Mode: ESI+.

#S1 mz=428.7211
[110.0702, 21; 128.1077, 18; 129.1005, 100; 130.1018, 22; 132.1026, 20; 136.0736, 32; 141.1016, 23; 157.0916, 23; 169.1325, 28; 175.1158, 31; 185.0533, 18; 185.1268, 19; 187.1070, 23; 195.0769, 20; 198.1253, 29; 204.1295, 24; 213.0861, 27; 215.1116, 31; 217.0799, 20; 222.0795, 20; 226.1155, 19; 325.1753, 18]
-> Low-mass fragments fit 110.0702 C5H8N3+. Elutes at 2.3 min.

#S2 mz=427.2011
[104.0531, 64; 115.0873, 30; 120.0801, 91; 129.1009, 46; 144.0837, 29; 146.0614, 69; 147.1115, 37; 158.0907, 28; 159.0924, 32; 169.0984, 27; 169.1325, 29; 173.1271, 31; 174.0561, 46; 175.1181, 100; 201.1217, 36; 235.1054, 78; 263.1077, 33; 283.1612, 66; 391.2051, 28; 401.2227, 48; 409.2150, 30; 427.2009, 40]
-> Ion formula probably C27H27N2O3+. Elutes at 2.5 min.

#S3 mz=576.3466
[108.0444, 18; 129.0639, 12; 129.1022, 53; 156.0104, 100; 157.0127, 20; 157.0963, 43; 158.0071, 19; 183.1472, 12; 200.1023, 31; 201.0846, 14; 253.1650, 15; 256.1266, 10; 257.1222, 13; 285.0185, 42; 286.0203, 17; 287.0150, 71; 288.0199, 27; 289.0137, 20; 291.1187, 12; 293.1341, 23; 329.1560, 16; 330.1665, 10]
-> Low-mass fragments fit 129.1022 C6H13N2O+, 108.0444 C6H6NO+. Elutes at 2.7 min.

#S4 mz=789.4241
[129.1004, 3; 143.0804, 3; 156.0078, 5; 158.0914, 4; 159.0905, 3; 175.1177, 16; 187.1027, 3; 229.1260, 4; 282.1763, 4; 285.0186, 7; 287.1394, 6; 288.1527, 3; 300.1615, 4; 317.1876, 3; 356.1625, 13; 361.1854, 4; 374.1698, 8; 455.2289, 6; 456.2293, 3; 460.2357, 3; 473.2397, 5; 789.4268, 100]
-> Low-mass fragments fit 159.0905 C10H11N2+, 143.0804 C6H11N2O2+. Elutes at 2.7 min.

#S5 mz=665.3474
[114.9417, 19; 120.0805, 40 <C8H10N+>; 136.0623, 19; 191.0802, 19 <C10H11N2O2+>; 195.0907, 21 <C13H11N2+>; 201.1208, 79; 209.0874, 33 <C5H13N4O5+>; 213.0795, 32; 229.1160, 100; 230.1195, 27; 253.1117, 30 <C7H17N4O6+>; 269.1428, 20 <C8H21N4O6+>; 297.9663, 19; 300.1538, 76 <C13H22N3O5+>; 306.1310, 19 <C16H20NO5+>; 344.1429, 19; 351.1771, 35; 370.1974, 26; 413.1637, 23; 413.2399, 34; 622.0271, 32; 625.3255, 19 <C29H47N5O10+•>]
-> Ion formula probably C31H49N6O10+. Elutes at 2.9 min.
Ranked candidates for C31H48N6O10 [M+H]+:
  CC(N)C(=O)NC(CCC(=O)O)C(=O)NC(C(=O)NC(C(=O)NC(Cc1ccccc1)C(=O)NC(C(=O)O)C(C)O)C(C)C)C(C)C: 6%
  CC(C)CC(NC(=O)C(N)CC(=O)O)C(=O)NC(C)C(=O)NC(CC(C)C)C(=O)NC(Cc1ccccc1)C(=O)NC(CO)C(=O)O (in silico): 6%
  CC(C)CC(NC(=O)C(Cc1ccccc1)NC(=O)C(C)NC(=O)C(NC(=O)C(N)C(C)C)C(C)O)C(=O)NC(CC(=O)O)C(=O)O: 3%
  other: 85%

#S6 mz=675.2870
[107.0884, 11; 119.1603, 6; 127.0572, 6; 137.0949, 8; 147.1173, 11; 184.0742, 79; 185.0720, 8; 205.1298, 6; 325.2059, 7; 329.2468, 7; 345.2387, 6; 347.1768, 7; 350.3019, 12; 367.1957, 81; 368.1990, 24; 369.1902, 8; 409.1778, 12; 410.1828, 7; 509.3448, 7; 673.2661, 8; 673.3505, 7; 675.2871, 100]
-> Low-mass fragments fit 147.1173 C11H15+. Elutes at 8.5 min.

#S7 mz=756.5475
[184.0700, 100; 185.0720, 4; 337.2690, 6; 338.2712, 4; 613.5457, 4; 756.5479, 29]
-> Ion formula probably C42H79NO8P+. This scan alone may not settle the call. Elutes at 10.5 min.

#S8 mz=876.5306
[146.9785, 50 <C3HNO6+•>; 184.0697, 100; 185.0727, 11; 186.0693, 9; 246.0812, 10; 247.0884, 12; 385.2666, 13; 489.4166, 8; 671.4847, 11; 672.4875, 11; 689.6209, 8; 693.4687, 65; 694.4697, 50; 695.4795, 19; 696.4748, 10; 816.5768, 8; 817.4593, 48 <C43H71NaO11P+ loss of C3H9N>; 818.4601, 14; 819.4655, 9; 874.5925, 10; 874.6361, 9; 876.5308, 48 <precursor>]
-> Ion formula probably C46H80NNaO11P+. Elutes at 11.4 min.

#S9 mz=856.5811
[125.0003, 3; 184.0726, 100; 185.0754, 13; 203.1783, 5 <C15H23+>; 239.2324, 4; 283.0200, 11; 313.2743, 12; 575.5018, 3; 599.5031, 17; 600.5072, 8; 671.4930, 5 <C38H72O7P+>; 854.5653, 6; 856.5838, 7 <precursor>]
-> Ion C50H83NO8P+, likely [M+H]+ of C50H82NO8P; structure open. Likely class: Glycerophospholipids. Elutes at 11.8 min.

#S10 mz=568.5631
[95.0867, 10; 112.1207, 8; 114.0910, 9 <C6H12NO+>; 133.0855, 8; 184.2108, 8; 187.0599, 9; 209.1538, 8 <C13H21O2+>; 238.9472, 9; 252.2663, 18 <C17H34N+>; 254.2977, 8; 282.2760, 100 <C18H36NO+>; 283.2802, 19; 287.2125, 9; 300.2871, 54 <C18H38NO2+>; 300.7593, 9; 301.2911, 17; 312.3239, 23 <C20H42NO+>; 324.3244, 10 <C21H42NO+>; 405.9995, 8; 460.4787, 8; 566.6182, 12; 568.5646, 18 <precursor>]
-> Ion formula probably C36H74NO3+. Elutes at 12.7 min.

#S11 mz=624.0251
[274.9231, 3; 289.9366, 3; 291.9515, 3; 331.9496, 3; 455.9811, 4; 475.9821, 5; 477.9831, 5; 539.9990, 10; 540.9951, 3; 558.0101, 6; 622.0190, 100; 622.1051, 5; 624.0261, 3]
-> Likely inorganic or metal-containing ion. Elutes at 15.0 min.

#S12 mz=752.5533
[121.1002, 10 <C9H13+>; 129.0551, 11 <C6H9O3+>; 149.1280, 10; 157.0986, 13; 159.1170, 12 <C12H15+>; 189.1281, 11; 203.1789, 21 <C15H23+>; 239.0174, 7; 269.2214, 9; 294.3124, 15 <C20H40N+>; 295.3120, 10; 307.2971, 26 <C21H39O+>; 361.2726, 100 <C23H37O3+>; 361.7100, 8; 362.2713, 21; 363.2768, 10; 392.2903, 32; 393.2908, 8; 490.3404, 9 <C29H49NO3P+>; 611.5444, 13; 612.5312, 8 <C40H70NO3+>; 613.5522, 12 <C41H73O3+>]
-> Ion C43H79NO7P+, likely [M+H]+ of C43H78NO7P; structure open. Likely class: Glycerophospholipids. Elutes at 16.2 min.

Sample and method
Sample origin: Homo sapiens
Mass spectrometer: maXis
Preparation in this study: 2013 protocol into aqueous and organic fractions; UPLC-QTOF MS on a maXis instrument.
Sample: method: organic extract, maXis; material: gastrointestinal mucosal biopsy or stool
Study: Human dataset
Repository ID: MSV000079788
